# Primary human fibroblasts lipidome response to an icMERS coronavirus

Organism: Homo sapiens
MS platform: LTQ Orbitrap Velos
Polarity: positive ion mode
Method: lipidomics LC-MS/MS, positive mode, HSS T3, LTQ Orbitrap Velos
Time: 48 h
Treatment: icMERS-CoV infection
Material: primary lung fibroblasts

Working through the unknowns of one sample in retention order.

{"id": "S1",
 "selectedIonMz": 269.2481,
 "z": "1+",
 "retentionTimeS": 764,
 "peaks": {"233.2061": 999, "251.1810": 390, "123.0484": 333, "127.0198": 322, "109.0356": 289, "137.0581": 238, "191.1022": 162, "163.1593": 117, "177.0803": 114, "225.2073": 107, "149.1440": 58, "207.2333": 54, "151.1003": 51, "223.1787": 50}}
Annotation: Composition C17H33O2+; not identified further. This scan alone may not settle the call. Some main peaks are unassigned, so the spectrum may be mixed.

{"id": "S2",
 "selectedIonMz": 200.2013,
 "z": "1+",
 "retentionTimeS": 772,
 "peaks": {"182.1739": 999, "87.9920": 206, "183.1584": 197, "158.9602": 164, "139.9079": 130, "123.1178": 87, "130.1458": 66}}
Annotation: Tentative composition C12H26NO+. Some main peaks are unassigned, so the spectrum may be mixed.

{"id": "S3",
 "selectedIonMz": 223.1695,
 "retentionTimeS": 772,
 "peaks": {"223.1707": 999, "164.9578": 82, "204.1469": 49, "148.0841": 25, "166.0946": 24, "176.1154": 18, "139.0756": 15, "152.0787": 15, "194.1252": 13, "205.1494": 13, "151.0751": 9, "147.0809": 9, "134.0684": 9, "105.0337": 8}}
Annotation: Tentative composition C14H23O2+. This scan alone may not settle the call.

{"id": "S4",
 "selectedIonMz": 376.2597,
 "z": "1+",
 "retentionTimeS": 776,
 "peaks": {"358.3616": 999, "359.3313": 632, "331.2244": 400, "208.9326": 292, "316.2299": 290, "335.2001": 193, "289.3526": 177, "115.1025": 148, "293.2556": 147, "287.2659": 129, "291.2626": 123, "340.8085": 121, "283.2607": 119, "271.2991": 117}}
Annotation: Composition C21H34N3O3+; not identified further. This scan alone may not settle the call.

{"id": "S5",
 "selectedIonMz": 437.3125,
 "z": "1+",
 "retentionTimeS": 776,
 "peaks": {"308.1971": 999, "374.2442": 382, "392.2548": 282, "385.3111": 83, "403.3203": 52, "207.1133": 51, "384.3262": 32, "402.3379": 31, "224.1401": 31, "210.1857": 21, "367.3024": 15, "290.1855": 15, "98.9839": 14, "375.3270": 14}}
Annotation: Tentative composition C23H41N4O4+.
Peak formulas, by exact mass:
- 392.2548 C21H34N3O4+ (C2H7N lost)
- 374.2442 C21H32N3O3+ (C2H9NO lost)
- 308.1971 C16H26N3O3+
- 207.1133 C11H15N2O2+

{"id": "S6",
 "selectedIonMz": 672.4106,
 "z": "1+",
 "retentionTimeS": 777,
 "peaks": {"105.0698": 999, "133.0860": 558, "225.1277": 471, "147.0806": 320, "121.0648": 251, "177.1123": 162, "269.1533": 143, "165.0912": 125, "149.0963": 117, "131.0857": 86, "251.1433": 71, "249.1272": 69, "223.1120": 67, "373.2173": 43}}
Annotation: C38H58NO9+; most likely C38H54O9 as [M+NH4]+. No structure assigned.
Candidates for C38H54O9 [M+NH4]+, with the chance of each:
- CC(OCCOCCOCCOCCOCCOCCOCCOCCOc1ccc(C(C)c2ccccc2)cc1)c1ccccc1 (in silico) 0.15
- not listed 0.85
Peak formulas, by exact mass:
- 269.1533 C18H21O2+
- 251.1433 C18H19O+
- 249.1272 C18H17O+
- 225.1277 C16H17O+
- 223.1120 C16H15O+
- 165.0912 C10H13O2+
- 149.0963 C10H13O+
- 147.0806 C10H11O+
- 131.0857 C10H11+
- 121.0648 C8H9O+
- 105.0698 C8H9+

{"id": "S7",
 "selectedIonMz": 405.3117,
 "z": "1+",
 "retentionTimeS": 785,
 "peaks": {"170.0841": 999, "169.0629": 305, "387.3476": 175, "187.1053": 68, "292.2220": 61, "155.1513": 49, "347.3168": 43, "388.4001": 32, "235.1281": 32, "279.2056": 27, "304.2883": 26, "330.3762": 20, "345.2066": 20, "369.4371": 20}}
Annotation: Tentative composition C24H41N2O3+.
Peak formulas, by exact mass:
- 170.0841 C11H10N2+•

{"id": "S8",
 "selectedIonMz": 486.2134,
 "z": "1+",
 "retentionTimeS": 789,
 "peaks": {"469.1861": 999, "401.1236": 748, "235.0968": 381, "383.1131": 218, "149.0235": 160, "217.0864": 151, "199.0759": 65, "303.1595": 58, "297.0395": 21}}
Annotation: C26H32NO8+; most likely C26H28O8 as [M+NH4]+. No structure assigned.
Candidates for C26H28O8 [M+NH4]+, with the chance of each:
- CC1(C)COC(=O)c2cccc(c2)C(=O)OCC(C)(C)COC(=O)c2cccc(c2)C(=O)OC1 0.17
- CC1(C)COC(=O)c2ccc(cc2)C(=O)OCC(C)(C)COC(=O)c2ccc(cc2)C(=O)OC1 0.16
- O=C1OCCCCCOC(=O)c2ccc(cc2)C(=O)OCCCCCOC(=O)c2ccc1cc2 0.15
- CC1(C)COC(=O)c2ccccc2C(=O)OCC(C)(C)COC(=O)c2ccccc2C(=O)OC1 0.04
- not listed 0.48
Peak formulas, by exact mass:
- 469.1861 C26H29O8+ (NH3 lost)
- 401.1236 C21H21O8+ (C5H11N lost)
- 383.1131 C21H19O7+
- 303.1595 C18H23O4+
- 235.0968 C13H15O4+
- 217.0864 C13H13O3+
- 199.0759 C13H11O2+
- 149.0235 C8H5O3+

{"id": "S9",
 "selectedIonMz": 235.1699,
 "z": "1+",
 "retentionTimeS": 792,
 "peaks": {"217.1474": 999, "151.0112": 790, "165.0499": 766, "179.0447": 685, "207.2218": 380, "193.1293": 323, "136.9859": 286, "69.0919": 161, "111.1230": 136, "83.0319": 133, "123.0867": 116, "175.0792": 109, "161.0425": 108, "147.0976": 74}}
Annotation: Composition C15H23O2+; not identified further. This scan alone may not settle the call. Some main peaks are unassigned, so the spectrum may be mixed.

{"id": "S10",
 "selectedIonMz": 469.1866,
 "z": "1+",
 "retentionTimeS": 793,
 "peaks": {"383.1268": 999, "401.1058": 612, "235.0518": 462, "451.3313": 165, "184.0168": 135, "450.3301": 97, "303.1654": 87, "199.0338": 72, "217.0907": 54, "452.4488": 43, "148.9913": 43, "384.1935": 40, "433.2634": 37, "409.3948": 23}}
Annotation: Tentative composition C26H29O8+. This scan alone may not settle the call. Some main peaks are unassigned, so the spectrum may be mixed.

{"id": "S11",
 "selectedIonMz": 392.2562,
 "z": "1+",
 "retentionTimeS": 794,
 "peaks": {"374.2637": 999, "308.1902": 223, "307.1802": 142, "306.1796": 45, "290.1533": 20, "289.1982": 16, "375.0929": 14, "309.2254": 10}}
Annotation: Tentative composition C21H34N3O4+. This scan alone may not settle the call. Some main peaks are unassigned, so the spectrum may be mixed.

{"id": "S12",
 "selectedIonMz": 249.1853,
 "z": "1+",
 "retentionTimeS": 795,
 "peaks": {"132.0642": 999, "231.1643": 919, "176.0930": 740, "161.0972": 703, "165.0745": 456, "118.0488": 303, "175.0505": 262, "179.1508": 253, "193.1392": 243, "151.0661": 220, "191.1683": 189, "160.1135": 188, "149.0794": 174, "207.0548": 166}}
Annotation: Composition C16H25O2+; not identified further. This scan alone may not settle the call. Some main peaks are unassigned, so the spectrum may be mixed.

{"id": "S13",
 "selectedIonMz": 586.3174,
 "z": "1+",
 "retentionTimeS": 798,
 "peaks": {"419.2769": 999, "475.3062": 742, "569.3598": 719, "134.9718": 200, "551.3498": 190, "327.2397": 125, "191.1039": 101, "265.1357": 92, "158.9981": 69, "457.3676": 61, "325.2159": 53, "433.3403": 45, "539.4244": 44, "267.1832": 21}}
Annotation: Composition C36H44NO6+; not identified further. This scan alone may not settle the call.

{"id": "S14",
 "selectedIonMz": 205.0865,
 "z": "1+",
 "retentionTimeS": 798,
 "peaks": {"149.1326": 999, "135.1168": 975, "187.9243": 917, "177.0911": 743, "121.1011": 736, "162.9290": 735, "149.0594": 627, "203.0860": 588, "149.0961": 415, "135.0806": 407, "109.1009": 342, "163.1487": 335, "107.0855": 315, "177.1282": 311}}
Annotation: Tentative composition C12H13O3+. This scan alone may not settle the call.

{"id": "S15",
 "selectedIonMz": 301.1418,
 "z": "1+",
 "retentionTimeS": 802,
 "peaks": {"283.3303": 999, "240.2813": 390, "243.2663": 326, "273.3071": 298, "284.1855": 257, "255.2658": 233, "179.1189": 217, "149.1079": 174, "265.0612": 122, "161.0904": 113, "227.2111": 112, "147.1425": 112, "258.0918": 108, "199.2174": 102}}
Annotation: Tentative composition C16H22NaO4+. This scan alone may not settle the call. Some main peaks are unassigned, so the spectrum may be mixed.

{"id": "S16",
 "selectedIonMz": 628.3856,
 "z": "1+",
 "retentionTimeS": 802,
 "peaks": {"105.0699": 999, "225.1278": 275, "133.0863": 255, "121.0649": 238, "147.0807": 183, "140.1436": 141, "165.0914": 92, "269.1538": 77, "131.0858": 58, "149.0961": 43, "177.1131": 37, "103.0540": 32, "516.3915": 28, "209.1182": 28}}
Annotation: Candidate ion formulas, none certain: C36H54NO8+, score 0.74. Assuming C36H54NO8+: main product ions: 269.1538 C18H21O2+, 225.1278 C16H17O+, 165.0914 C10H13O2+, 149.0961 C10H13O+, 147.0807 C10H11O+, 140.1436 C9H18N+, 131.0858 C10H11+, 121.0649 C8H9O+, 105.0699 C8H9+. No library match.

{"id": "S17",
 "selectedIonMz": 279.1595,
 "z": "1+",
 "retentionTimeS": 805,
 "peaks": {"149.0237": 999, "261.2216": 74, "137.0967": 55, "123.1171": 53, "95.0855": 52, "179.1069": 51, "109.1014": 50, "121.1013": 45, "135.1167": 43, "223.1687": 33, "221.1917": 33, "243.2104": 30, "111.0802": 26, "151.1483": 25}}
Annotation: C16H23O4+; most likely C16H22O4 as [M+H]+. No structure assigned.
Candidates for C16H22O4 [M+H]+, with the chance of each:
- Dibutyl phthalate, CCCCOC(=O)c1ccccc1C(=O)OCCCC 0.30
- Diisobutyl phthalate, CC(C)COC(=O)c1ccccc1C(=O)OCC(C)C 0.07
- MEHP, CCCCC(CC)COC(=O)c1ccccc1C(=O)O 0.05
- not listed 0.58
Peak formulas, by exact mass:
- 179.1069 C11H15O2+
- 149.0237 C8H5O3+
- 137.0967 C9H13O+
- 135.1167 C10H15+
- 123.1171 C9H15+
- 121.1013 C9H13+
- 109.1014 C8H13+
- 95.0855 C7H11+

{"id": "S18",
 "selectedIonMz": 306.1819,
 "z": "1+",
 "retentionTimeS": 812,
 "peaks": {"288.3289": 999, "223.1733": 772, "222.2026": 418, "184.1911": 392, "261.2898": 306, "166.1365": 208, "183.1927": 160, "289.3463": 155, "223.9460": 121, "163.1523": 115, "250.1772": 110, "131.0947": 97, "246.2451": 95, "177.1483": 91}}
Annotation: Tentative composition C16H24N3O3+. This scan alone may not settle the call. Some main peaks are unassigned, so the spectrum may be mixed.

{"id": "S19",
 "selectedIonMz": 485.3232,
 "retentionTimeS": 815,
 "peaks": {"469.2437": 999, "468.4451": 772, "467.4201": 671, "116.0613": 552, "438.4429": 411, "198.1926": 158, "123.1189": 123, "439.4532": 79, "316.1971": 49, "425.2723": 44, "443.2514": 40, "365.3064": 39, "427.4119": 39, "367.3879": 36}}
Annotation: Tentative composition C25H45N2O7+. This scan alone may not settle the call. Some main peaks are unassigned, so the spectrum may be mixed.

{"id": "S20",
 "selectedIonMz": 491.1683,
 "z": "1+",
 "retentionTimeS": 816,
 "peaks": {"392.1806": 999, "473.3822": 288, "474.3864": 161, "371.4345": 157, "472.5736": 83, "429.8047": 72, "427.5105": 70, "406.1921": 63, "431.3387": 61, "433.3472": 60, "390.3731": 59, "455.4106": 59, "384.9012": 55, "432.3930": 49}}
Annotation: Tentative composition C26H28NaO8+. This ion alone may not settle the call.

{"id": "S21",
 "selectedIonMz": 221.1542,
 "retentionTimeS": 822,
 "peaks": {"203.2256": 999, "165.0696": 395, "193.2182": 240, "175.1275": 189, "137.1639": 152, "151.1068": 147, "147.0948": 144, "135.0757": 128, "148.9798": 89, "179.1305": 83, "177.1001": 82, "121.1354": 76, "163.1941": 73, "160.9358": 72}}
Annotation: Composition C14H21O2+; not identified further. This scan alone may not settle the call. Some main peaks are unassigned, so the spectrum may be mixed.

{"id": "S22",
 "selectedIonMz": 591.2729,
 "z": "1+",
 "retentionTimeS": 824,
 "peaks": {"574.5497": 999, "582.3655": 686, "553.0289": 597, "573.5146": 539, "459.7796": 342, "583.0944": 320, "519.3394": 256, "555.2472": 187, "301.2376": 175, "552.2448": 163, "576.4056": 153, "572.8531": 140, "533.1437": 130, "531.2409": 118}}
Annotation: Composition C36H40NaO6+; not identified further. This ion alone may not settle the call. Some main peaks are unassigned, so the spectrum may be mixed.

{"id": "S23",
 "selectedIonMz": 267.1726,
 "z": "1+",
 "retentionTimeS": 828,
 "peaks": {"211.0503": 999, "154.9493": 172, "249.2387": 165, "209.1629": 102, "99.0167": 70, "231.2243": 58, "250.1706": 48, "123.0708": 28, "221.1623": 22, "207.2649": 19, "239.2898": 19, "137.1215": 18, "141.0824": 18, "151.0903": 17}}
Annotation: Tentative composition C12H28O4P+. This scan alone may not settle the call. Some main peaks are unassigned, so the spectrum may be mixed.

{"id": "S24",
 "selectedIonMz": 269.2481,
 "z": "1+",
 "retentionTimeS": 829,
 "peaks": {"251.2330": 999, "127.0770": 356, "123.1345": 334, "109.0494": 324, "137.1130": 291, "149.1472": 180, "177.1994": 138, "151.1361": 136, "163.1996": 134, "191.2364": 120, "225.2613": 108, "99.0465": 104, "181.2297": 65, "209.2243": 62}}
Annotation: Composition C17H33O2+; not identified further. This scan alone may not settle the call. Some main peaks are unassigned, so the spectrum may be mixed.

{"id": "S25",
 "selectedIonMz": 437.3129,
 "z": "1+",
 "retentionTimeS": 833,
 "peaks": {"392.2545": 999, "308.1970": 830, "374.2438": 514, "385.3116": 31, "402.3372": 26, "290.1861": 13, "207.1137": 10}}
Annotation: Tentative composition C23H41N4O4+.
Peak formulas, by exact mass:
- 392.2545 C21H34N3O4+ (C2H7N lost)
- 374.2438 C21H32N3O3+ (C2H9NO lost)
- 308.1970 C16H26N3O3+

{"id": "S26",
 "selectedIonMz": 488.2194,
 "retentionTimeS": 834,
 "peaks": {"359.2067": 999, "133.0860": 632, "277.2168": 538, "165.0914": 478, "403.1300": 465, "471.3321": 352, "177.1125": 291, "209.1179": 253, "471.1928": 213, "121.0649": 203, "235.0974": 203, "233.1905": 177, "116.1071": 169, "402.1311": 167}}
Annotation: Neutral losses: NH3 to 471.1928. Small ions: 133.0860 C6H13O3+, 121.0649 C8H9O+, 116.1071 C6H14NO+. Often a marker: 133.0860 (polyethylene glycol unit); isomers are possible. Candidate ion formulas, none certain: C23H35N3NaO5S+, score 0.31. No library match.

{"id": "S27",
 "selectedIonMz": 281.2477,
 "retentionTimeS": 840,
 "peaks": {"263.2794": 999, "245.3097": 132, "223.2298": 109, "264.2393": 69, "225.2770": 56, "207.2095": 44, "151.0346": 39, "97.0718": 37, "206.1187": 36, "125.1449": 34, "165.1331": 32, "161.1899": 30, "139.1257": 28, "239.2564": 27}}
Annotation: Composition C18H33O2+; not identified further. This scan alone may not settle the call. Some main peaks are unassigned, so the spectrum may be mixed.

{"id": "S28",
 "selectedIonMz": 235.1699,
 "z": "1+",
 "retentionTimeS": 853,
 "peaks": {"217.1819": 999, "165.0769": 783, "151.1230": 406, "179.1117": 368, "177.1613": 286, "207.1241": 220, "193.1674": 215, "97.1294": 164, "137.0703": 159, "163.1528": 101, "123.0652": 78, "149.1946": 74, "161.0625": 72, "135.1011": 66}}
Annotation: Composition C15H23O2+; not identified further. This scan alone may not settle the call. Some main peaks are unassigned, so the spectrum may be mixed.

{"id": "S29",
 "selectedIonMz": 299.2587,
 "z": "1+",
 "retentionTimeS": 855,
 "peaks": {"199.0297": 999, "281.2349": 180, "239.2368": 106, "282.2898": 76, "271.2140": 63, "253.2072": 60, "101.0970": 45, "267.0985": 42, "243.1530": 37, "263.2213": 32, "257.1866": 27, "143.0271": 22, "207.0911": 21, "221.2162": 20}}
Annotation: Tentative composition C18H35O3+. Some main peaks are unassigned, so the spectrum may be mixed.
